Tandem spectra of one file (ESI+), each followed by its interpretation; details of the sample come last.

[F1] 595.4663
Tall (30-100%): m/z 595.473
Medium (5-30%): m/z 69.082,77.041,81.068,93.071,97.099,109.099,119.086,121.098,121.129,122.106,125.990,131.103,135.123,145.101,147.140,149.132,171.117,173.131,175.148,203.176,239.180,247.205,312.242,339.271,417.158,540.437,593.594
Ion formula probably C39H63O4+. This scan alone may not settle the call. Retention 1368 s.

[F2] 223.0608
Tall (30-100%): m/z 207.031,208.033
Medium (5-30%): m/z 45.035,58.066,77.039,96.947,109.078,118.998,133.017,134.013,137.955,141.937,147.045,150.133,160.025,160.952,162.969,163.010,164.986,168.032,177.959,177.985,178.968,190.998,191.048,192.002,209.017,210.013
By mass alone: 77.039 C6H5+, 58.066 C3H8N+. Retention 796 s.

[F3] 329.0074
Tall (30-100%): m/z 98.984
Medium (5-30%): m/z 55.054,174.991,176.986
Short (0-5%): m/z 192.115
By mass alone: 55.054 C4H7+. Ranked ion formulas (unconfirmed): C11H14KO7S+ 0.19; C13H11Cl2N2O4+ 0.16; C9H14O9PS+ 0.16. Retention 906 s.

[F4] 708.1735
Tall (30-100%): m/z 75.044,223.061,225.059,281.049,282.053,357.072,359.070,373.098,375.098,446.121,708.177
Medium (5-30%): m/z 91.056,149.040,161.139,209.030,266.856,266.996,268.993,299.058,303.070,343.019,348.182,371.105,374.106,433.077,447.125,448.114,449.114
By mass alone: 161.139 C6H17N4O+, 75.044 C3H7O2+. Retention 1578 s.

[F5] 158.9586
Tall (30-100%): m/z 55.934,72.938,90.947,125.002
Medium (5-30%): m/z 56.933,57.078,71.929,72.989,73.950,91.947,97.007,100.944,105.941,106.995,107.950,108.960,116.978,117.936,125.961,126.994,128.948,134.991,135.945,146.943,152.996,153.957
Likely inorganic or metal-containing ion. Estimated probability 0.80. Retention 57 s.

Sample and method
Instrument: Bruker Daltonics maXis series
Preparation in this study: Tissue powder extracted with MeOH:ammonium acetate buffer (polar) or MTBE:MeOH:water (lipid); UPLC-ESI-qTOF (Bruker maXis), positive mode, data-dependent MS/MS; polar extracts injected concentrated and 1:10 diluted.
Run details: method: diluted 1:10 injection, positive mode; run type: pooled QC
Dataset: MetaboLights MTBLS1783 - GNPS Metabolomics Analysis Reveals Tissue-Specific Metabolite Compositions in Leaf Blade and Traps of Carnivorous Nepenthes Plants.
